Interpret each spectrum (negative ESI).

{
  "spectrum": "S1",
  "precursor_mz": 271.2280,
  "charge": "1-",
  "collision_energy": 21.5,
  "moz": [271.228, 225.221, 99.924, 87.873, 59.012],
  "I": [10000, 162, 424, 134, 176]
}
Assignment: Ion formula C16H31O3-; adduct and structure open. It comes off at 253 s.

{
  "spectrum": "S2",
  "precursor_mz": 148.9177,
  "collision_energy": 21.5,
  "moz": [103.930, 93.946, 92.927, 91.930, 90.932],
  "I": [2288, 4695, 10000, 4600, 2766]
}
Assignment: Reads as inorganic or metal-containing ion. This scan alone may not settle the call. Estimated probability 0.78. It comes off at 255 s.

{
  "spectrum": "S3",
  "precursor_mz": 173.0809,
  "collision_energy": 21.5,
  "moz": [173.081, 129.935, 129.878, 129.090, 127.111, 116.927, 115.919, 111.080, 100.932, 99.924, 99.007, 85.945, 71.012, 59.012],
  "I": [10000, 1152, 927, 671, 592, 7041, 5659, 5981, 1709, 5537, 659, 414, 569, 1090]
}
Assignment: Reads as inorganic or metal-containing ion. Estimated probability 0.80. It comes off at 256 s.

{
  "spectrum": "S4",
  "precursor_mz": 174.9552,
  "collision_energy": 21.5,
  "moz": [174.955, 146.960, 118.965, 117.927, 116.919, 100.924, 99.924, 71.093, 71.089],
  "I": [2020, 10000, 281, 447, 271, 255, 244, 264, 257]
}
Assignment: Reads as inorganic or metal-containing ion. Estimated probability 0.80. It comes off at 254 s.

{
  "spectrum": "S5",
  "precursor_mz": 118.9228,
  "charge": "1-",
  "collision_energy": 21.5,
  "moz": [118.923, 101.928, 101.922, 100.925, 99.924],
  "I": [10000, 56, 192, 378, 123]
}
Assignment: Reads as inorganic or metal-containing ion. Estimated probability 0.80. It comes off at 254 s.

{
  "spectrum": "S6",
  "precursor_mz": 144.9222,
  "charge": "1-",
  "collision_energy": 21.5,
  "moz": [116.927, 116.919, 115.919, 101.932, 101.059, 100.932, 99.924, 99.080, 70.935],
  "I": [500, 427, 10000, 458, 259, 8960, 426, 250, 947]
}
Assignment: Reads as inorganic or metal-containing ion. Estimated probability 0.80. It comes off at 256 s.

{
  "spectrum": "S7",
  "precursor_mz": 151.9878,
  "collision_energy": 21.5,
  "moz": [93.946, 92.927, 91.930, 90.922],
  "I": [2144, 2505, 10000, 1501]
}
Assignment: Reads as inorganic or metal-containing ion. Estimated probability 0.80. It comes off at 256 s.

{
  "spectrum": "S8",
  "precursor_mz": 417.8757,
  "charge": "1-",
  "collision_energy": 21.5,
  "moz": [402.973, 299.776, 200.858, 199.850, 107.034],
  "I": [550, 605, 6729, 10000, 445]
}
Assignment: Reads as inorganic or metal-containing ion. Estimated probability 0.80. It comes off at 255 s.

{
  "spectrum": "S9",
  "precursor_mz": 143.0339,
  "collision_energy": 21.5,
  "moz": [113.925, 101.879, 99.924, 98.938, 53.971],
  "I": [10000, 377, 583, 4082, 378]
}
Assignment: Reads as inorganic or metal-containing ion. Estimated probability 0.80. The spectrum may be mixed. It comes off at 255 s.

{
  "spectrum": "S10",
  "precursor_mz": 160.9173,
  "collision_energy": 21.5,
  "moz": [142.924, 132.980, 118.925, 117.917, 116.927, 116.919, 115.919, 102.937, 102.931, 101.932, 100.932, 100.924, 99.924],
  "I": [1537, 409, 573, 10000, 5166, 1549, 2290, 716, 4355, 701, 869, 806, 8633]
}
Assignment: Reads as inorganic or metal-containing ion. Estimated probability 0.80. The spectrum may be mixed. It comes off at 253 s.

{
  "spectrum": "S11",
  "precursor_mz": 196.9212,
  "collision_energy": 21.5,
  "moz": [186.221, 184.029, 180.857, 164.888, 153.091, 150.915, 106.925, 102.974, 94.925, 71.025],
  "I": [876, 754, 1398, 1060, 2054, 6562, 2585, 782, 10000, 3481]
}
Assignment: Reads as inorganic or metal-containing ion. Estimated probability 0.80. It comes off at 253 s.

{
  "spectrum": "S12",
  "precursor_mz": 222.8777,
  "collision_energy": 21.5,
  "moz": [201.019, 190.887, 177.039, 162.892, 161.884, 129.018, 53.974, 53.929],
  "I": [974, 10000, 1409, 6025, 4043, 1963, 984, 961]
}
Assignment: Reads as inorganic or metal-containing ion. Estimated probability 0.80. It comes off at 253 s.

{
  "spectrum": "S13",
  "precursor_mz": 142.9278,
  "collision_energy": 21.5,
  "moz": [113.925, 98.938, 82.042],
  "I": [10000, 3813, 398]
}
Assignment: Reads as inorganic or metal-containing ion. This scan alone may not settle the call. Estimated probability 0.78. It comes off at 254 s.

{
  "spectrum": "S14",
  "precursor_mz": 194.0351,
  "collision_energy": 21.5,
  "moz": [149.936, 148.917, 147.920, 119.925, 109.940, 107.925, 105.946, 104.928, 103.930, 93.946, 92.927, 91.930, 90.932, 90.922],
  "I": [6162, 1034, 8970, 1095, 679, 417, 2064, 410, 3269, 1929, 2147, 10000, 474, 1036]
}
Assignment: Reads as inorganic or metal-containing ion. Estimated probability 0.80. The spectrum may be mixed. It comes off at 253 s.

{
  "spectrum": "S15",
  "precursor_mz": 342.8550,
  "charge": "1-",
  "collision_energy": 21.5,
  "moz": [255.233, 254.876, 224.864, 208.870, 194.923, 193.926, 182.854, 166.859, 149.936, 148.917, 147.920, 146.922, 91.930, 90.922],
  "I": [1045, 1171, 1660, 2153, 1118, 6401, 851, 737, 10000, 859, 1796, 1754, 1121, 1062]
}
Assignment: Reads as inorganic or metal-containing ion. Estimated probability 0.80. It comes off at 256 s.

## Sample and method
Organism: Solanum lycopersicum
MS platform: Thermo Q Exactive Plus Orbitrap
Extract: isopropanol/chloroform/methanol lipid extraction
Strain: Moneymaker
Material: roots
Method: C30 reversed phase, negative mode
Treatment: hypoxia (48 h waterlogging)
Run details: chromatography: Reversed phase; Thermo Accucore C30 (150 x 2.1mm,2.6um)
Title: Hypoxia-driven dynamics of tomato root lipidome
